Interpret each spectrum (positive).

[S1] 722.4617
722.4682 (20, precursor), 720.4677 (2), 719.4642 (4), 426.2033 (1), 425.2119 (3), 353.2314 (1), 317.2077 (1), 288.1795 (1), 185.0758 (7), 184.0731 (100, C5H15NO4P+), 125.0017 (1)
Assignment: Tentatively the lipid PC 28:2;O3 (C36H68NO11P, [M+H]+). Estimated probability 0.67. tR 445 s.

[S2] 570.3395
570.3401 (18, precursor), 553.3275 (4), 552.3284 (17, C26H51NO9P+ loss of H2O), 535.3203 (4), 534.3193 (10, C26H49NO8P+ loss of 2 H2O), 516.3118 (3), 453.2444 (2), 452.2398 (8, C20H39NO8P+), 412.2081 (8, C17H35NO8P+), 258.1078 (3), 185.0760 (6), 184.0732 (100, C5H15NO4P+), 125.0007 (3), 104.1072 (23, C5H14NO+)
Assignment: Tentatively the lipid LPC 18:1;O3 (C26H52NO10P, [M+H]+). Estimated probability 0.92. tR 273 s.

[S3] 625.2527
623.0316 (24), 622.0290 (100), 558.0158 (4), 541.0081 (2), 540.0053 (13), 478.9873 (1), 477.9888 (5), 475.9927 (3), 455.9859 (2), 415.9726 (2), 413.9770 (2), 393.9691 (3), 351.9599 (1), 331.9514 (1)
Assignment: Best ion formula, uncertain: C36H37N2O8+. Much of the strong signal is not assigned to this ion. tR 288 s.

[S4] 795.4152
440.3596 (21), 439.3569 (100, C30H47O2+), 393.3504 (17, C29H45+), 263.0374 (13), 249.1855 (33, C16H25O2+), 245.0306 (13), 205.1956 (19, C15H25+), 204.1810 (11), 203.1795 (74, C15H23+), 192.1828 (11), 191.1788 (81, C14H23+), 189.1628 (16, C14H21+), 159.0293 (22, C6H7O5+), 141.0182 (37, C6H5O4+)
Assignment: Tentatively Betavulgaroside IV, CC1(C)CCC2(C(=O)O)CCC3(C)C(=CCC4C5(C)CCC(OC6OC(C(=O)O)C(O)C(OC(OCC(=O)O)C(O)C(=O)O)C6O)C(C)(C)C5CCC43C)C2C1 or a related isomer (C41H62O15, [M+H]+). Estimated probability 0.52. tR 392 s.
Ranked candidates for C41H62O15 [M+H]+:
  Betavulgaroside IV, CC1(C)CCC2(C(=O)O)CCC3(C)C(=CCC4C5(C)CCC(OC6OC(C(=O)O)C(O)C(OC(OCC(=O)O)C(O)C(=O)O)C6O)C(C)(C)C5CCC43C)C2C1 (40%)
  other (60%)

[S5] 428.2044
428.2071 (12, precursor), 410.1941 (8, C17H33NO8P+ loss of H2O), 245.1385 (8, C12H21O5+), 189.1186 (3), 185.0757 (6), 184.0730 (100, C5H15NO4P+), 171.1047 (4), 143.0072 (4), 124.9995 (13, C2H6O4P+), 104.1064 (30, C5H14NO+), 86.0972 (5, C5H12N+)
Assignment: Likely the lipid LPC 9:1;O2 (C17H34NO9P, [M+H]+). Estimated probability 0.78. tR 209 s.

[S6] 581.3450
484.3705 (31), 483.3677 (100, C28H51O6+ loss of H3PO4), 313.2742 (14, C19H37O3+), 307.0963 (9), 245.1402 (6), 239.2347 (12), 228.1325 (6), 227.1253 (26), 189.1127 (22, C9H17O4+), 171.1030 (15), 155.0076 (11), 153.0907 (16, C9H13O2+), 125.0957 (14, C8H13O+), 97.1007 (9, C7H13+)
Assignment: Tentatively the lipid PA 25:1;O2 (C28H53O10P, [M+H]+). Estimated probability 0.98. tR 486 s.

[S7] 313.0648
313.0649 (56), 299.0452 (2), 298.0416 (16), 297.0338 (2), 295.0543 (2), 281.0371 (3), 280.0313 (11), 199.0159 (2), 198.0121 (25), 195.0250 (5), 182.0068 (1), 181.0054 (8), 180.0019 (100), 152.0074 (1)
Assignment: Tentative formulas, best first: C10H14N2NaO8+, score 0.17. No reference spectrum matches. tR 315 s.

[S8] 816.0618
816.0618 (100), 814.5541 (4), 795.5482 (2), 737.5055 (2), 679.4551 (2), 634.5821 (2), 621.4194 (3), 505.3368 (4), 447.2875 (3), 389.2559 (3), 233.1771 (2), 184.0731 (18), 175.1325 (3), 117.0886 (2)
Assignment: No confident formula. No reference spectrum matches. tR 616 s.

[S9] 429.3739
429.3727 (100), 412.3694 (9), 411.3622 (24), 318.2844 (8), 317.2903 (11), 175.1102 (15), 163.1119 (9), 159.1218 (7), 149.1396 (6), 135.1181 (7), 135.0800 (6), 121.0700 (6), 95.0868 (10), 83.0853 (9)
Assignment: Best ion formula, uncertain: C29H49O2+. tR 582 s.

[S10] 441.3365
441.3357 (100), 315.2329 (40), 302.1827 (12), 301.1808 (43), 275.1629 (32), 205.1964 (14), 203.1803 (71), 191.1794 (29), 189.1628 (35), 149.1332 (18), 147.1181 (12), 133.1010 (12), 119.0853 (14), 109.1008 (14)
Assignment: Low-mass fragments fit 133.1010 C10H13+, 119.0853 C9H11+, 109.1008 C8H13+. No confident formula. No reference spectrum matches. tR 500 s.

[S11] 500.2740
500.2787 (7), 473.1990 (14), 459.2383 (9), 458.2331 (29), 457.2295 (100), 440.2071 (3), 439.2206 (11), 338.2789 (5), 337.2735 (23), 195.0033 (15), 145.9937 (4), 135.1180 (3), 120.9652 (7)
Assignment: Best ion formula, uncertain: C23H44NNaO7P+. A better scan would help confirm this. tR 407 s.

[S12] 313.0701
313.0729 (3, precursor), 298.0437 (3), 296.0331 (3), 198.0160 (11, C8H6O6+•), 197.0345 (1), 196.0308 (8), 195.0285 (100, C9H7O5+), 181.0088 (3), 180.0057 (44), 155.0334 (1), 149.0621 (2), 145.0279 (13, C9H5O2+), 137.0238 (1), 107.0860 (1)
Assignment: Likely formula C17H12O6 ([M+H]+, ion C17H13O6+). Estimated probability 0.70. tR 369 s.
Ranked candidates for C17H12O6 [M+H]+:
  COc1c2c(cc3oc(-c4ccccc4O)cc(=O)c13)OCO2 (in silico) (13%)
  other (87%)

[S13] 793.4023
440.3604 (27), 439.3577 (95, C30H47O2+), 393.3493 (9), 250.1871 (11), 249.1853 (41, C16H25O2+), 247.1696 (10, C16H23O2+), 217.1945 (12, C16H25+), 205.1942 (26, C15H25+), 204.1818 (9), 203.1795 (69, C15H23+), 201.1639 (9, C15H21+), 192.1832 (15), 191.1798 (100, C14H23+), 189.1630 (18, C14H21+)
Assignment: Best ion formula, uncertain: C41H61O15+. Estimated probability 0.57. tR 324 s.
Ranked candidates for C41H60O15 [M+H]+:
  Betavulgaroside II, CC1(C)CCC2(C(=O)O)CCC3(C)C(=CCC4C5(C)CCC(OC6OC(C(=O)O)C7OC(O)(C(=O)O)C(OCC(=O)O)OC7C6O)C(C)(C)C5CCC43C)C2C1 (41%)
  other (59%)

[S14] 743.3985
485.3809 (5), 484.3714 (35), 483.3678 (100, C28H51O6+), 421.2210 (2), 313.2736 (7, C19H37O3+), 239.2384 (7), 227.1282 (6, C12H19O4+), 189.1131 (11, C9H17O4+), 184.0740 (9), 171.1015 (9, C9H15O3+), 125.0947 (7), 123.1161 (2), 97.1001 (3), 83.0864 (2)
Assignment: Tentatively the lipid PI 25:1;O2 (C34H63O15P, [M+H]+). Estimated probability 0.67. tR 439 s.

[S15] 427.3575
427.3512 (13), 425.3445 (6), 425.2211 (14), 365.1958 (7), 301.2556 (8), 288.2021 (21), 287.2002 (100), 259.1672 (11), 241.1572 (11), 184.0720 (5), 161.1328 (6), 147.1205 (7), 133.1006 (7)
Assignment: Low-mass fragments fit 161.1328 C12H17+. Tentative formulas, best first: C29H47O2+, score 0.27. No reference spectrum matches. tR 537 s.

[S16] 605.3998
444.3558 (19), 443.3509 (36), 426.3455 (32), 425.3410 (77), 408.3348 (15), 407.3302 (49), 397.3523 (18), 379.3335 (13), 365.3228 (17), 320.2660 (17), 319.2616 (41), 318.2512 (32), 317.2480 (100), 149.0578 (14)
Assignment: No confident formula. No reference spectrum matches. tR 462 s.

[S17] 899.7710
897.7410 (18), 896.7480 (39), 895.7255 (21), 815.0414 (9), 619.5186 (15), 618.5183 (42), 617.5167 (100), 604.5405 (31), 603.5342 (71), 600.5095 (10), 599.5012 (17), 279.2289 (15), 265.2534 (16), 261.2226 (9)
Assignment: Best ion formula, uncertain: C57H103O7+. tR 635 s.

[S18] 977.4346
977.4359 (100, precursor), 857.4352 (5), 641.4049 (3, C38H57O8+), 623.3967 (4, C29H60NaO12+), 440.3580 (8), 439.3574 (12, C30H47O2+), 411.0067 (3), 378.0416 (2), 377.0339 (14), 359.0222 (6, C11H12NaO12+), 205.1958 (3, C15H25+), 203.1769 (2), 192.1811 (2), 191.1779 (4)
Assignment: Tentatively CC1(C)CCC2(C(=O)OC3OC(CO)C(O)C(O)C3O)CCC3(C)C(=CCC4C5(C)CCC(OC6OC(C(=O)O)C(O)C7OC(O)(C(=O)O)C(OCC(=O)O)OC67)C(C)(C)C5CCC43C)C2C1 or a related isomer (C47H70O20, [M+Na]+). Estimated probability 0.52. tR 324 s.
Ranked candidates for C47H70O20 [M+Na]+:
  CC1(C)CCC2(C(=O)OC3OC(CO)C(O)C(O)C3O)CCC3(C)C(=CCC4C5(C)CCC(OC6OC(C(=O)O)C7OC(O)(C(=O)O)C(OCC(=O)O)OC7C6O)C(C)(C)C5CCC43C)C2C1 (26%)
  CC1(C)CCC2(C(=O)OC3OC(CO)C(O)C(O)C3O)CCC3(C)C(=CCC4C5(C)CCC(OC6OC(C(=O)O)C(O)C7OC(O)(C(=O)O)C(OCC(=O)O)OC67)C(C)(C)C5CCC43C)C2C1 (17%)
  CC1(C)CC(C(=O)OC2OC(CO)C(O)C(O)C2O)C2CCC3(C)C(=CCC4C5(C)CCC(OC6OC(C(=O)O)C7OC(O)(C(=O)O)C(OCC(=O)O)OC7C6O)C(C)(C)C5CCC43C)C2C1 (3%)
  other (54%)

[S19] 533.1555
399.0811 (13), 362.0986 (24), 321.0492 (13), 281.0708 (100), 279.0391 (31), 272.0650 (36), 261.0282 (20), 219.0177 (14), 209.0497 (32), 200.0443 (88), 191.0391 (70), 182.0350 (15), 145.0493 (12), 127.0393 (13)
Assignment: Losses from the precursor: C12H20O10 to 209.0497. Low-mass fragments fit 127.0393 C6H7O3+. No confident formula. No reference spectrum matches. tR 16 s.

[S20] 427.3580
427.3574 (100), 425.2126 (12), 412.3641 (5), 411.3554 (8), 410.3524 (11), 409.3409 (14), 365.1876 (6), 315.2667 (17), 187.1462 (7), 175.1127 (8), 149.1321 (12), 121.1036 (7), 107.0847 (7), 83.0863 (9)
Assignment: Best ion formula, uncertain: C29H47O2+. tR 572 s.

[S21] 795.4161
440.3608 (35), 439.3559 (100, C30H47O2+), 393.3499 (16), 263.0394 (14, C9H11O9+), 249.1836 (49), 245.0306 (11), 235.1686 (10, C15H23O2+), 205.1954 (25, C15H25+), 203.1796 (66, C15H23+), 192.1832 (13), 191.1793 (80, C14H23+), 189.1650 (14), 159.0292 (18, C6H7O5+), 141.0180 (30, C6H5O4+)
Assignment: Tentatively Betavulgaroside IV, CC1(C)CCC2(C(=O)O)CCC3(C)C(=CCC4C5(C)CCC(OC6OC(C(=O)O)C(O)C(OC(OCC(=O)O)C(O)C(=O)O)C6O)C(C)(C)C5CCC43C)C2C1 or a related isomer (C41H62O15, [M+H]+). Estimated probability 0.54. tR 329 s.
Ranked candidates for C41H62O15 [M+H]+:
  Betavulgaroside IV, CC1(C)CCC2(C(=O)O)CCC3(C)C(=CCC4C5(C)CCC(OC6OC(C(=O)O)C(O)C(OC(OCC(=O)O)C(O)C(=O)O)C6O)C(C)(C)C5CCC43C)C2C1 (54%)
  other (46%)

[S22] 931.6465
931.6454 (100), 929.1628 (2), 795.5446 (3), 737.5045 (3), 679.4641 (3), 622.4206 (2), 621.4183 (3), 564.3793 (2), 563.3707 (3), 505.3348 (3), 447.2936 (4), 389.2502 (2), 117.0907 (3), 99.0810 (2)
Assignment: Low-mass fragments fit 117.0907 C6H13O2+, 99.0810 C6H11O+. No confident formula. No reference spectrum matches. tR 665 s.

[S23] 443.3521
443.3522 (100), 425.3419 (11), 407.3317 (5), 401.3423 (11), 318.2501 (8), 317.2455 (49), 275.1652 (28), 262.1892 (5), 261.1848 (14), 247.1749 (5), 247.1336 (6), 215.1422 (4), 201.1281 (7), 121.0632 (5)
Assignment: Losses from the precursor: H2O to 425.3419, C2H2O to 401.3423. No confident formula. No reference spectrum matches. tR 507 s.

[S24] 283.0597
283.0598 (100, precursor), 255.0648 (6, C15H11O4+ loss of CO), 254.0530 (5), 253.0489 (33, C15H9O4+ loss of CH2O), 227.0711 (3, C14H11O3+ loss of C2O2), 225.0526 (3), 209.0598 (2, C14H9O2+ loss of C2H2O3), 153.0178 (3, C7H5O4+), 141.0182 (2, C6H5O4+), 124.0119 (2), 123.0075 (21), 107.0117 (2), 105.0332 (2, C7H5O+), 103.0547 (3, C8H7+)
Assignment: Tentatively Cochliophilin A, O=c1cc(-c2ccccc2)oc2cc3c(c(O)c12)OCO3 or a related isomer (C16H10O5, [M+H]+). Class: Flavonoids. Estimated probability 0.50. tR 386 s.
Ranked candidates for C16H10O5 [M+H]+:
  Cochliophilin A, O=c1cc(-c2ccccc2)oc2cc3c(c(O)c12)OCO3 (23%)
  other (77%)

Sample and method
Source given for the study: food metagenome
Acquired on: maXis
Preparation in this study: Ethanol extraction of food samples; C18 reversed-phase UHPLC, Bruker maXis Impact QTOF, positive-mode data-dependent LC-MS/MS.
Sample metadata: food description: beet pulp shreds with molasses 40; material: Beet_pulp; extract: ethanol; method: C18 RP-UHPLC, positive mode LC-MS/MS, Bruker maXis Impact
Project: GFOP - Food - Plate22 grain complex
Tags: Global FoodOmics, GFOP, grain, complex, metabolome, microbiome
